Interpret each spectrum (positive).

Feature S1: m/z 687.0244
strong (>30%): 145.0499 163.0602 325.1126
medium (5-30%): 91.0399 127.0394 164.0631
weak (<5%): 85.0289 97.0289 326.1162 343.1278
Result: By mass alone: 127.0394 C6H7O3+, 91.0399 C3H7O3+. Formula: undetermined. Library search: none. Retention time: 0.2 min.

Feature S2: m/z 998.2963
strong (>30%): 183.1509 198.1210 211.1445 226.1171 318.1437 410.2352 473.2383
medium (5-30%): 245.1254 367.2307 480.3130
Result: Formula: undetermined. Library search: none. Retention time: 4.7 min.

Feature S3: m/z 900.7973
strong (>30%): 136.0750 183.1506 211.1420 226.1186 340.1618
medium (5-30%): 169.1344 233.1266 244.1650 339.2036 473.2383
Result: By mass alone: 169.1344 C9H17N2O+. Formula: undetermined. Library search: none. Retention time: 4.8 min.

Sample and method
Organism: Homo sapiens
Acquired on: maXis
Material: breast milk
Clinical group: healthy
Extract: methanol-water (4:1)
Method: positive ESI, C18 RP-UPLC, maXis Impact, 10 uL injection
Keywords: breast milk, GNPS, SEED CMI
MassIVE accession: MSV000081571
